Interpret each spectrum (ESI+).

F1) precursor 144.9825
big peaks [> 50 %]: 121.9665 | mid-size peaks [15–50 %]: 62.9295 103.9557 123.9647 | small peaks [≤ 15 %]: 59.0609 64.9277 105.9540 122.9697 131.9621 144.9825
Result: Reads as inorganic or metal-containing ion. Retention time: 7.1 min.

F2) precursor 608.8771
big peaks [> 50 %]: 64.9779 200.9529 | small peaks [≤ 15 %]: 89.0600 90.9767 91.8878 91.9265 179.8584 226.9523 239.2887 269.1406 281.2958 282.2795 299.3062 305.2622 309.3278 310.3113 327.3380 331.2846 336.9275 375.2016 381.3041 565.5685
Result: Reads as inorganic or metal-containing ion. Retention time: 7.2 min.

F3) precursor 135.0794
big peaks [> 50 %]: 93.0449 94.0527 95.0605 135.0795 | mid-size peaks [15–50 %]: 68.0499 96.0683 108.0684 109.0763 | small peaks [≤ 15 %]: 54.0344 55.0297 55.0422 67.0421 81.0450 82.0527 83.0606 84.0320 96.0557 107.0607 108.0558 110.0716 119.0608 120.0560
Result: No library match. No formula scored well. Neutral losses: HCN to 108.0684. Low-mass fragments fit 120.0560 C6H6N3+, 107.0607 C6H7N2+, 96.0557 C4H6N3+, 95.0605 C5H7N2+, 93.0449 C5H5N2+, 68.0499 C4H6N+. Retention time: 7.1 min.

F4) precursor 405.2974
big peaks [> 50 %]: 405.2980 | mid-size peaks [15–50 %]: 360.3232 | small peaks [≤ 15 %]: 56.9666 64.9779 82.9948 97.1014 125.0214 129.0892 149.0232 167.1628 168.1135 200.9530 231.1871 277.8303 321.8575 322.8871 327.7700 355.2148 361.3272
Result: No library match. No formula scored well. Low-mass fragments fit 168.1135 C8H14N3O+, 97.1014 C7H13+. Retention time: 7.1 min.

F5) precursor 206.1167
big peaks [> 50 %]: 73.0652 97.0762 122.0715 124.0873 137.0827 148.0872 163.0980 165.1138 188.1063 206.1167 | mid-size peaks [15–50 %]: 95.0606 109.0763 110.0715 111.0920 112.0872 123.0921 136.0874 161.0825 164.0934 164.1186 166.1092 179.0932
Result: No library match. No formula scored well. Neutral losses: H2O to 188.1063. Low-mass fragments fit 165.1138 C8H13N4+, 164.1186 C9H14N3+, 164.0934 C7H10N5+, 163.0980 C8H11N4+, 161.0825 C8H9N4+, 148.0872 C8H10N3+, 137.0827 C6H9N4+, 136.0874 C7H10N3+, 112.0872 C5H10N3+, 111.0920 C6H11N2+, 97.0762 C5H9N2+, 73.0652 C4H9O+. Retention time: 7.2 min.

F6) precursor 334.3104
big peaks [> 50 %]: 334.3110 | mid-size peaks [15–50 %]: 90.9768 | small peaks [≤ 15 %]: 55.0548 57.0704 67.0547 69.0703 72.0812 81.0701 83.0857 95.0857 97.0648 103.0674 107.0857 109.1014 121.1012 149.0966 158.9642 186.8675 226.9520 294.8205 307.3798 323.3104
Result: The ion is C22H40NO+. Retention time: 7.0 min.
Peak assignments: m/z 55.0548 C4H7+ | m/z 57.0704 C4H9+ | m/z 67.0547 C5H7+ | m/z 69.0703 C5H9+ | m/z 72.0812 C4H10N+ | m/z 81.0701 C6H9+ | m/z 83.0857 C6H11+ | m/z 95.0857 C7H11+ | m/z 97.0648 C6H9O+ | m/z 107.0857 C8H11+ | m/z 109.1014 C8H13+ | m/z 121.1012 C9H13+ | m/z 149.0966 C10H13O+ (C12H27N lost) | m/z 334.3110 precursor

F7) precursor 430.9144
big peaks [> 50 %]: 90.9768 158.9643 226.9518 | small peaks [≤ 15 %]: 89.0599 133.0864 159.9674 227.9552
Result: Likely salt cluster ion: C6H6O12Na7+. Retention time: 7.0 min.

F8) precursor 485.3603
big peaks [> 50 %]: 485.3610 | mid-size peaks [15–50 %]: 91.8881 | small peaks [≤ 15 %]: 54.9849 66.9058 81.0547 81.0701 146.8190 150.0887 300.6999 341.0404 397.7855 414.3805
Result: Best ion formula, uncertain: C29H50NaO4+. This ion alone may not settle the call. Retention time: 7.0 min.

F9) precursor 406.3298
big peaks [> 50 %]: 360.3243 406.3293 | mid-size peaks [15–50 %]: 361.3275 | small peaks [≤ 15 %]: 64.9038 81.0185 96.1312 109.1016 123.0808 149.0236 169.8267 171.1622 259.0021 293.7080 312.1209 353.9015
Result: The ion is C23H45NNaO3+. A better scan would help confirm this. Retention time: 7.0 min.
Ranked candidates for C23H45NO3 [M+Na]+: Serinolamide A, CCCCCCCCCCCCCC=CCCC(=O)N(C)C(CO)COC (0.18) | 11-(dodecanoylamino)undecanoic acid, CCCCCCCCCCCC(=O)NCCCCCCCCCCC(=O)O (0.04) | none of these (0.78)
Peak assignments: m/z 360.3243 C22H43NNaO+ (CH2O2 lost) | m/z 406.3293 precursor

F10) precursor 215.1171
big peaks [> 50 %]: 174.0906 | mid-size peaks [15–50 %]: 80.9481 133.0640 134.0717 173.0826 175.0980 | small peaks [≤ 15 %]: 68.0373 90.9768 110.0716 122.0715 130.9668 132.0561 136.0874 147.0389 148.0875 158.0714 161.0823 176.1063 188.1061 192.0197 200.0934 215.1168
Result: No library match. No formula scored well. Neutral losses: HCN to 188.1061. Low-mass fragments fit 173.0826 C9H9N4+, 158.0714 C9H8N3+, 148.0875 C8H10N3+. Retention time: 7.0 min.

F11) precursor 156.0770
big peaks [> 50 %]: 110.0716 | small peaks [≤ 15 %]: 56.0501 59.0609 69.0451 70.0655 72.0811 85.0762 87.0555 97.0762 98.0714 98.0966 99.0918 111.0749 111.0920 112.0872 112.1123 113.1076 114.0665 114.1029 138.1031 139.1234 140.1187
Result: [M+H]+ of C6H9N3O2; best candidate, uncertain: histidine, NC(Cc1c[nH]cn1)C(=O)O. Retention time: 7.1 min.
Ranked candidates for C6H9N3O2 [M+H]+: histidine, NC(Cc1c[nH]cn1)C(=O)O (0.63) | none of these (0.37)
Peak assignments: m/z 69.0451 C3H5N2+ (C3H5NO2 lost) | m/z 70.0655 C4H8N+ (C2H2N2O2 lost) | m/z 72.0811 C4H10N+ (C2N2O2 lost) | m/z 87.0555 C3H7N2O+ (C3H3NO lost) | m/z 97.0762 C5H9N2+ (CHNO2 lost) | m/z 110.0716 C5H8N3+ (CH2O2 lost) | m/z 112.0872 C5H10N3+ (CO2 lost)

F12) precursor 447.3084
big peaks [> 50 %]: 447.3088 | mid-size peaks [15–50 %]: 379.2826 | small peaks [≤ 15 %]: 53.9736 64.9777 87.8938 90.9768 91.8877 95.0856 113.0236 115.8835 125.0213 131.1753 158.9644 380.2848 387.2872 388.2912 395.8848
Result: C25H44NaO5+; most likely C25H44O5 as [M+Na]+. No structure assigned. This ion alone may not settle the call. Retention time: 7.0 min.
Peak assignments: m/z 95.0856 C7H11+ | m/z 113.0236 C5H5O3+ | m/z 125.0213 C4H6NaO3+ | m/z 379.2826 C21H40NaO4+ (C4H4O lost) | m/z 387.2872 C23H40NaO3+ (C2H4O2 lost) | m/z 447.3088 precursor

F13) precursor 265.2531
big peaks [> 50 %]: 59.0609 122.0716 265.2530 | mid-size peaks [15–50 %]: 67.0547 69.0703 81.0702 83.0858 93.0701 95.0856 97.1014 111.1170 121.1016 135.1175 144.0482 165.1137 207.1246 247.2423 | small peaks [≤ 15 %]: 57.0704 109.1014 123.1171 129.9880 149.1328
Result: The ion is C18H33O+. Retention time: 7.0 min.
Peak assignments: m/z 57.0704 C4H9+ | m/z 67.0547 C5H7+ (C13H26O lost) | m/z 69.0703 C5H9+ (C13H24O lost) | m/z 81.0702 C6H9+ (C12H24O lost) | m/z 83.0858 C6H11+ (C12H22O lost) | m/z 93.0701 C7H9+ (C11H24O lost) | m/z 95.0856 C7H11+ (C11H22O lost) | m/z 97.1014 C7H13+ (C11H20O lost) | m/z 109.1014 C8H13+ (C10H20O lost) | m/z 111.1170 C8H15+ (C10H18O lost) | m/z 121.1016 C9H13+ (C9H20O lost) | m/z 123.1171 C9H15+ (C9H18O lost) | m/z 135.1175 C10H15+ (C8H18O lost) | m/z 149.1328 C11H17+ (C7H16O lost) | m/z 247.2423 C18H31+ (H2O lost) | m/z 265.2530 precursor

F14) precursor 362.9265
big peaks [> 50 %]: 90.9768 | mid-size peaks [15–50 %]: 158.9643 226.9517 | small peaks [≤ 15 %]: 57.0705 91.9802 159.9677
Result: Likely salt cluster ion: C5H5O10Na6+. Retention time: 7.1 min.

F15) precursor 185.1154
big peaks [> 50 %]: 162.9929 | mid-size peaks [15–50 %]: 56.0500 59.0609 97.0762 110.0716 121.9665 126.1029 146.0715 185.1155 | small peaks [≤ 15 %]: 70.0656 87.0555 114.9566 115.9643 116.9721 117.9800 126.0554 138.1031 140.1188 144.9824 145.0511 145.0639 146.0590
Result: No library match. No formula scored well. Low-mass fragments fit 140.1188 C7H14N3+, 138.1031 C7H12N3+, 126.1029 C6H12N3+, 126.0554 C6H8NO2+, 110.0716 C5H8N3+. Retention time: 7.1 min.

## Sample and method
Organism or sample type: Homo sapiens
MS platform: Q Exactive
Study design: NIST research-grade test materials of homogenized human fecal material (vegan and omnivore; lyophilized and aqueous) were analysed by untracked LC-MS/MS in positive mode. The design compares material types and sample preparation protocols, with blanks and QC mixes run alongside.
Run details: method: Q Exactive, C18 reverse phase, positive mode; treatment: omnivore diet; material: feces; material form: aqueous; extract: methanol-water (1:1)
Title: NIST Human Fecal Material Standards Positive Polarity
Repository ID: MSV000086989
